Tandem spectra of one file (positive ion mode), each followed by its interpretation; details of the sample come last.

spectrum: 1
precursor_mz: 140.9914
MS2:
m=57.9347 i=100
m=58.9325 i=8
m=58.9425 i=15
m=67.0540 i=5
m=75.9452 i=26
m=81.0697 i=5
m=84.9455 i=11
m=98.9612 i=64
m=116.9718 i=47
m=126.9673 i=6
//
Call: Reads as inorganic or metal-containing ion. Confidence 0.80. RT = 811 s

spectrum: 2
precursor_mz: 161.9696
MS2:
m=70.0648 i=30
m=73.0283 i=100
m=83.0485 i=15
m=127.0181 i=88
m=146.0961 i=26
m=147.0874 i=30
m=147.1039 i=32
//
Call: No confident match or formula. RT = 917 s

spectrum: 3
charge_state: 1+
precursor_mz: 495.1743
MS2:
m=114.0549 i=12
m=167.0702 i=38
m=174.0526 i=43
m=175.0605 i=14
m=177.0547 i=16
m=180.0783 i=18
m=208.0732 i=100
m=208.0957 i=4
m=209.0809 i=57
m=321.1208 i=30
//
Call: Candidate ion formulas, none certain: C24H28N2NaO8+, score 0.20. Low-mass fragments fit 114.0549 C5H8NO2+. RT = 654 s

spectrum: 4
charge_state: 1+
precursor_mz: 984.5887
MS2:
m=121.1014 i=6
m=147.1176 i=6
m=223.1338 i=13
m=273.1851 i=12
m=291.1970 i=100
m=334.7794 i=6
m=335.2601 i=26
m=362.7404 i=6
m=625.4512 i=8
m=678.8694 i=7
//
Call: Low-mass fragments fit 121.1014 C9H13+. RT = 877 s

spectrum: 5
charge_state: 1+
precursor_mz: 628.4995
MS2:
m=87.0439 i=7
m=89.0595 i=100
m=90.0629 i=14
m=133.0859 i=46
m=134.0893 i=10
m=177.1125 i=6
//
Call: Ion C32H70NO10+, likely [M+NH4]+ of C32H66O10; structure open. Likely class: Organooxygen compounds. Confidence 0.78. RT = 895 s.
Peak assignments: 177.1125 C8H17O4+; 133.0859 C6H13O3+; 89.0595 C4H9O2+; 87.0439 C4H7O2+
Possible structures for C32H66O10 [M+NH4]+ (probability): 0.29 CCCCCCCCCCCCCCOCCOCCOCCOCCOCCOCCOCCOCCOCCO; 0.04 CCCCCCCCCCCCC(C)OCCOCCOCCOCCOCCOCCOCCOCCOCCO (in silico); 0.67 none of these

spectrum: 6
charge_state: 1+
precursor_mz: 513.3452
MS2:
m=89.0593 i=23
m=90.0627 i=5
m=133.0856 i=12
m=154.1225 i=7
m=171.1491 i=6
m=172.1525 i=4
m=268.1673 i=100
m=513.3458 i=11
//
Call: Low-mass fragments fit 171.1491 C9H19N2O+, 154.1225 C9H16NO+, 133.0856 C6H13O3+, 89.0593 C4H9O2+. Often a marker: 89.0593 (polyethylene glycol unit); isomers are possible. RT = 918 s

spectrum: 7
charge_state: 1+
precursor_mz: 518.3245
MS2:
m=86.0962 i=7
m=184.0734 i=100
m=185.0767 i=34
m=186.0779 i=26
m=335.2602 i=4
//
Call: Tentatively the lipid LPC 18:3 (C26H48NO7P, [M+H]+). This ion alone may not settle the call. Confidence 0.56. RT = 644 s.
Peak assignments: 184.0734 C5H15NO4P+; 86.0962 C5H12N+

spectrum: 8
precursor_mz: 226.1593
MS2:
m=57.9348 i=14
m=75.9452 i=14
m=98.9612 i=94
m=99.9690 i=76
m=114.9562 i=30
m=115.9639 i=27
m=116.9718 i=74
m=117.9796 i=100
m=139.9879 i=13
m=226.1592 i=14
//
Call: Not annotated. RT = 787 s

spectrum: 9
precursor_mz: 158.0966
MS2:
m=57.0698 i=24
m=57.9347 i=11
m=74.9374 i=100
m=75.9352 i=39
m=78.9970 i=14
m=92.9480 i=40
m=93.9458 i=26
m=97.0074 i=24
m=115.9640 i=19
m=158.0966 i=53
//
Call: Ion formula probably C11H12N+. May be an in-source fragment. Some main peaks are unassigned, so the spectrum may be mixed. RT = 761 s

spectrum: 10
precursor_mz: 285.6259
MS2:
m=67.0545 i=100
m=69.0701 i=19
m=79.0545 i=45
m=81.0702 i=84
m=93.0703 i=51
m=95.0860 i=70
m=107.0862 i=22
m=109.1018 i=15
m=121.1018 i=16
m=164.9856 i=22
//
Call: Low-mass fragments fit 81.0702 C6H9+, 79.0545 C6H7+, 69.0701 C5H9+, 67.0545 C5H7+. RT = 695 s

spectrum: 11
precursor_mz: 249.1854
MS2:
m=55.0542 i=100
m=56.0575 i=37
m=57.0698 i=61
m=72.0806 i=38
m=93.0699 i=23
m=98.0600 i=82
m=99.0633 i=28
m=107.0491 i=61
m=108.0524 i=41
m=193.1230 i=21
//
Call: Precursor loses C4H8 to 193.1230. Low-mass fragments fit 107.0491 C7H7O+, 93.0699 C7H9+, 72.0806 C4H10N+, 57.0698 C4H9+, 55.0542 C4H7+. RT = 711 s

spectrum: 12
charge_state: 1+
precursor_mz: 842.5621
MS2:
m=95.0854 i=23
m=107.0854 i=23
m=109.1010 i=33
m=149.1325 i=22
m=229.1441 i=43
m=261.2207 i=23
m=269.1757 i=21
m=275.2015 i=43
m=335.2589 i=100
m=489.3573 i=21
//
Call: Low-mass fragments fit 149.1325 C11H17+, 109.1010 C8H13+, 107.0854 C8H11+, 95.0854 C7H11+. RT = 812 s

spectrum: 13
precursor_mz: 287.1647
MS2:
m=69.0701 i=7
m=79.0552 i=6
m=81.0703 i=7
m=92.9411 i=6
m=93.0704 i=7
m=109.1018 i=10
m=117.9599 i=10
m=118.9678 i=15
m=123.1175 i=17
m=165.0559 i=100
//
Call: Low-mass fragments fit 93.0704 C7H9+, 81.0703 C6H9+, 69.0701 C5H9+. RT = 642 s

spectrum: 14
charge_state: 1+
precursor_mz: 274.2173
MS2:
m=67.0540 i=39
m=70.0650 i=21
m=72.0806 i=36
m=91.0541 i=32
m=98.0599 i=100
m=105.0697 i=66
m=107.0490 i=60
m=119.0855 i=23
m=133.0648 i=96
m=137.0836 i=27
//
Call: Tentatively the lipid FA 14:4 amide of pyrrolidine (C18H27NO, [M+H]+). Confidence 0.64. RT = 796 s.
Peak assignments: 137.0836 C8H11NO+•; 133.0648 C9H9O+; 119.0855 C9H11+; 107.0490 C7H7O+; 105.0697 C8H9+; 98.0599 C5H8NO+; 91.0541 C7H7+; 72.0806 C4H10N+; 70.0650 C4H8N+; 67.0540 C5H7+

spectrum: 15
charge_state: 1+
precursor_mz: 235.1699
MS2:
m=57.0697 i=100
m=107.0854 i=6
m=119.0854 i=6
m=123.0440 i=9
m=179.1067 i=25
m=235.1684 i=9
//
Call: Tentatively 3,5-Ditert-butyl-4-hydroxybenzaldehyde, CC(C)(C)c1cc(C=O)cc(C(C)(C)C)c1O or a related isomer (C15H22O2, [M+H]+). Confidence 0.67. RT = 760 s.
Peak assignments: 235.1684 C15H23O2+ (precursor); 179.1067 C11H15O2+ (loss of C4H8); 123.0440 C7H7O2+; 119.0854 C9H11+; 107.0854 C8H11+; 57.0697 C4H9+
Possible structures for C15H22O2 [M+H]+ (probability): 0.41 3,5-Ditert-butyl-4-hydroxybenzaldehyde, CC(C)(C)c1cc(C=O)cc(C(C)(C)C)c1O; 0.06 3,5-Di-tert-butylsalicylaldehyde, CC(C)(C)c1cc(C=O)c(O)c(C(C)(C)C)c1; 0.53 none of these

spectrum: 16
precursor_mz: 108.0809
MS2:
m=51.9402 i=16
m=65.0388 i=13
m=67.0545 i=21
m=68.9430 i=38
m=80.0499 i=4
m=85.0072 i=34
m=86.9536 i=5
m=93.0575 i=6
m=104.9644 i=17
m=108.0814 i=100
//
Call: The ion is C7H10N+. RT = 773 s

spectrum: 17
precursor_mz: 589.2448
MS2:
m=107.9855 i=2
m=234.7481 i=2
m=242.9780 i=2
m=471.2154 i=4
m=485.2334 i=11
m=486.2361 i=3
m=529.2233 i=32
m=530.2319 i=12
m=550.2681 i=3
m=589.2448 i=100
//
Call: Ion formula probably C35H33N4O5+. Confidence 0.54. RT = 910 s.
Peak assignments: 589.2448 C35H33N4O5+ (precursor); 529.2233 C33H29N4O3+ (loss of C2H4O2)
Possible structures for C35H32N4O5 [M+H]+ (probability): 0.26 C=CC1=C(C)c2cc3[nH]c(c(C=CC(=O)O)c3C)c3c4nc(cc5[nH]c(cc1n2)c(C)c5CC)C(C)=C4C(=O)C3C(=O)OC; 0.74 none of these

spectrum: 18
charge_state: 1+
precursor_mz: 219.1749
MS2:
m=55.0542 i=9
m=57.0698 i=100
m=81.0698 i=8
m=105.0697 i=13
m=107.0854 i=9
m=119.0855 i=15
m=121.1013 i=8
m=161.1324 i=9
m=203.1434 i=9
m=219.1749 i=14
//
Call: [M+H-H2O]+ of C15H24O2; best candidate, uncertain: 3,5-Di-tert-butyl-4-hydroxybenzyl alcohol, CC(C)(C)c1cc(CO)cc(C(C)(C)C)c1O. Confidence 0.52. RT = 744 s.
Peak assignments: 219.1749 C15H23O+ (precursor); 203.1434 C14H19O+ (loss of CH4); 161.1324 C12H17+ (loss of C3H6O); 121.1013 C9H13+ (loss of C6H10O); 119.0855 C9H11+; 107.0854 C8H11+; 105.0697 C8H9+; 81.0698 C6H9+; 57.0698 C4H9+; 55.0542 C4H7+
Possible structures (probability): 0.52 3,5-Di-tert-butyl-4-hydroxybenzyl alcohol, CC(C)(C)c1cc(CO)cc(C(C)(C)C)c1O as [M+H-H2O]+; 0.05 C=C1C=C(C(C)(C)C)C(=O)C(C(C)(C)C)=C1 as [M+H]+; 0.43 none of these

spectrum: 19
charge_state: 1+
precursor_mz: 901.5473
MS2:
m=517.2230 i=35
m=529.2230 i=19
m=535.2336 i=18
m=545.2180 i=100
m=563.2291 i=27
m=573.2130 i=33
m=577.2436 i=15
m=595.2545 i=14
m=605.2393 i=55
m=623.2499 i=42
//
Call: Ion C55H73N4O7+, likely [M+H]+ of C55H72N4O7; structure open. Likely class: Tetrapyrroles and derivatives. Confidence 0.84. RT = 933 s.
Peak assignments: 623.2499 C35H35N4O7+; 605.2393 C35H33N4O6+; 595.2545 C34H35N4O6+; 577.2436 C34H33N4O5+; 573.2130 C34H29N4O5+; 563.2291 C33H31N4O5+; 545.2180 C33H29N4O4+; 535.2336 C32H31N4O4+
Possible structures for C55H72N4O7 [M+H]+ (probability): 0.30 C=Cc1c(C)c2cc3nc(c4c5[nH]c(cc6nc(cc1[nH]2)C(C=O)=C6CC)c(C)c5C(=O)C4(O)C(=O)OC)C(CCC(=O)OCC=C(C)CCCC(C)CCCC(C)CCCC(C)C)C3C; 0.70 none of these

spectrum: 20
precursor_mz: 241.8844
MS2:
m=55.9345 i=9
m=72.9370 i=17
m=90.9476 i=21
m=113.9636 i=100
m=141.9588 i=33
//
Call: Reads as inorganic or metal-containing ion. Confidence 0.80. RT = 617 s

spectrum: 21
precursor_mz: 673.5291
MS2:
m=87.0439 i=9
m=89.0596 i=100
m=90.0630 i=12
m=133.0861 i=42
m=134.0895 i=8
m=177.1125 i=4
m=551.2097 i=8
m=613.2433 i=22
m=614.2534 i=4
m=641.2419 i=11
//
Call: Ion formula probably C37H74N2O6P+. This spectrum alone may not be enough to confirm it. Confidence 0.66. RT = 896 s.
Peak assignments: 87.0439 C4H7O2+

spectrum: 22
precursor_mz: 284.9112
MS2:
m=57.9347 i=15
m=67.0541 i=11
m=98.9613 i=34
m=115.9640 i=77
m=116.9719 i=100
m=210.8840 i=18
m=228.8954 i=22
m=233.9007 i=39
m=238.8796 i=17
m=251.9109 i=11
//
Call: Reads as inorganic or metal-containing ion. Confidence 0.80. RT = 708 s

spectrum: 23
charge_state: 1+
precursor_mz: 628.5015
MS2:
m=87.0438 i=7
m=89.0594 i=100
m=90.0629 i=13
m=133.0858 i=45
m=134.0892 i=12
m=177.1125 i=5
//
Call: Ion C32H70NO10+, likely [M+NH4]+ of C32H66O10; structure open. Likely class: Organooxygen compounds. Confidence 0.78. RT = 916 s.
Peak assignments: 177.1125 C8H17O4+; 133.0858 C6H13O3+; 89.0594 C4H9O2+; 87.0438 C4H7O2+
Possible structures for C32H66O10 [M+NH4]+ (probability): 0.29 CCCCCCCCCCCCCCOCCOCCOCCOCCOCCOCCOCCOCCOCCO; 0.04 CCCCCCCCCCCCC(C)OCCOCCOCCOCCOCCOCCOCCOCCOCCO (in silico); 0.67 none of these

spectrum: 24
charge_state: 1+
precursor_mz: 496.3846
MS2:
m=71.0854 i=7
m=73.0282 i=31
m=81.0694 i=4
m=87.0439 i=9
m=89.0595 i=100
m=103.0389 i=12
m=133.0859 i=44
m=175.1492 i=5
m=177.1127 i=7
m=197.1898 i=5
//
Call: Ion C25H54NO8+, likely [M+NH4]+ of C25H50O8; structure open. Likely class: Carboxylic acids and derivatives. This scan alone may not settle the call. Confidence 0.88. RT = 882 s.
Peak assignments: 197.1898 C13H25O+; 177.1127 C8H17O4+; 133.0859 C6H13O3+; 103.0389 C4H7O3+; 89.0595 C4H9O2+; 87.0439 C4H7O2+; 73.0282 C3H5O2+; 71.0854 C5H11+

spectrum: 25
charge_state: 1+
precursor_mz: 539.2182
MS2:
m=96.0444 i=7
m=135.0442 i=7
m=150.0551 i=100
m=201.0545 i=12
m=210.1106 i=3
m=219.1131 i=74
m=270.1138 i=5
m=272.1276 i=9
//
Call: Candidate ion formulas, none certain: C32H31N2O6+, score 0.52. The first would be C32H30N2O6 as [M+H]+. Assuming C32H31N2O6+: fragment formulas: 272.1276 C16H18NO3+, 219.1131 C12H15N2O2+, 201.0545 C12H9O3+, 150.0551 C8H8NO2+, 135.0442 C8H7O2+, 96.0444 C5H6NO+. RT = 669 s

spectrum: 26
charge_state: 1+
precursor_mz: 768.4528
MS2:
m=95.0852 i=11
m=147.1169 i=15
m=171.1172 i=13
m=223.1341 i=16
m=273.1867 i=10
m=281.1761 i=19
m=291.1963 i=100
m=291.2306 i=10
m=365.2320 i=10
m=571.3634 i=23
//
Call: Ion C40H66NO13+, likely [M+NH4]+ of C40H62O13; structure open. Confidence 0.76. RT = 720 s.
Peak assignments: 571.3634 C34H51O7+; 365.2320 C21H33O5+; 291.2306 C19H31O2+; 291.1963 C18H27O3+; 281.1761 C19H23NO+•; 171.1172 C13H15+; 147.1169 C11H15+; 95.0852 C7H11+

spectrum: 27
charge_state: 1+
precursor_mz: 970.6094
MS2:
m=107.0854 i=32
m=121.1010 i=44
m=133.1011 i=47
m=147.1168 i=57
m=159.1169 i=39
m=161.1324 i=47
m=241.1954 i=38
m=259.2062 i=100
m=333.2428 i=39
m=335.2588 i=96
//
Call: Low-mass fragments fit 161.1324 C12H17+, 159.1169 C12H15+, 147.1168 C11H15+, 133.1011 C10H13+, 121.1010 C9H13+, 107.0854 C8H11+. RT = 907 s

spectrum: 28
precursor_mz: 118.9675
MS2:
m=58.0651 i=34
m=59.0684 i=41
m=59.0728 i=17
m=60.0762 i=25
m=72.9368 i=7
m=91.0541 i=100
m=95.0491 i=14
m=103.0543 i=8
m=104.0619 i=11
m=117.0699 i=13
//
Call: No confident match or formula. RT = 697 s

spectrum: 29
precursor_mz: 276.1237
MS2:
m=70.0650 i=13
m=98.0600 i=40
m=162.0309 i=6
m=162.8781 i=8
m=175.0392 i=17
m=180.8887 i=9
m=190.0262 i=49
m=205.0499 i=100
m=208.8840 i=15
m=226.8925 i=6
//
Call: Tentatively COc1cc2c(cc1C=CC(=O)N1CCCC1)OCO2 or a related isomer (C15H17NO4, [M+H]+). Confidence 0.50. RT = 617 s.
Peak assignments: 205.0499 C11H9O4+ (loss of C4H9N); 190.0262 C10H6O4+•; 175.0392 C10H7O3+; 98.0600 C5H8NO+; 70.0650 C4H8N+
Possible structures for C15H17NO4 [M+H]+ (probability): 0.20 COc1cc2c(cc1C=CC(=O)N1CCCC1)OCO2; 0.05 COc1cc(C=CC(=O)N2CCCC2)cc2c1OCO2; 0.75 none of these

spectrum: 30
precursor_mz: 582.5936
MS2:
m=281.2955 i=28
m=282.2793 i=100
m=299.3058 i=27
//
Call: Ion formula probably C36H76N3O2+. Confidence 0.51. RT = 927 s.
Peak assignments: 299.3058 C18H39N2O+; 282.2793 C18H36NO+; 281.2955 C18H37N2+
Possible structures for C36H72N2O2 [M+NH4]+ (probability): 0.43 N-[2-(hexadecanoylamino)ethyl]octadecanamide, CCCCCCCCCCCCCCCCCC(=O)NCCNC(=O)CCCCCCCCCCCCCCC; 0.57 none of these

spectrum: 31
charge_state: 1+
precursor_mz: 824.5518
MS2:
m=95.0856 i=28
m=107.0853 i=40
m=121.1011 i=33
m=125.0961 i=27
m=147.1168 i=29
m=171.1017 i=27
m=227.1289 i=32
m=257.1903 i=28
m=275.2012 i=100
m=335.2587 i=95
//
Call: Low-mass fragments fit 171.1017 C9H15O3+, 147.1168 C11H15+, 125.0961 C8H13O+, 121.1011 C9H13+, 107.0853 C8H11+, 95.0856 C7H11+. RT = 881 s

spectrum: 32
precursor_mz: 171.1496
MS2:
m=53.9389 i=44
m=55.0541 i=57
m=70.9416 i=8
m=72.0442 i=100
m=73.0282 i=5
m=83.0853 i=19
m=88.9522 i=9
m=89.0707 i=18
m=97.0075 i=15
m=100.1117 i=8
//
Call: Ion formula probably C9H19N2O+. This spectrum alone may not be enough to confirm it. Confidence 0.60. RT = 678 s.
Peak assignments: 100.1117 C6H14N+ (loss of C3H5NO); 89.0707 C3H9N2O+ (loss of C6H10); 83.0853 C6H11+ (loss of C3H8N2O); 72.0442 C3H6NO+ (loss of C6H13N); 55.0541 C4H7+

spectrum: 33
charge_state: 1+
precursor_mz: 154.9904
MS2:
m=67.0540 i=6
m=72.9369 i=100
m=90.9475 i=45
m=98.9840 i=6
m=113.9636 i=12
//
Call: Reads as inorganic or metal-containing ion. Confidence 0.80. RT = 692 s

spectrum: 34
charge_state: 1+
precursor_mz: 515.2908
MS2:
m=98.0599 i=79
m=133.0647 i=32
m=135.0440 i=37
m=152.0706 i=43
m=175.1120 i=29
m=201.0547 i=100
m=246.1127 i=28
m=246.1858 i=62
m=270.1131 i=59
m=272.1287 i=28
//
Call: Candidate ion formulas, none certain: C32H39N2O4+, score 0.49. Low-mass fragments fit 152.0706 C8H10NO2+, 98.0599 C5H8NO+. RT = 763 s

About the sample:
Source: Piper
Mass spectrometer: Orbitrap ID-X
Preparation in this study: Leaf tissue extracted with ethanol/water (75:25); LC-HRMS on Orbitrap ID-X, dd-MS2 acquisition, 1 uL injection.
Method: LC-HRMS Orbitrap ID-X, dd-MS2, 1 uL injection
Material: leaf
Extract: ethanol/water 75:25
Project: Piper Plants LC-HRMS Screening
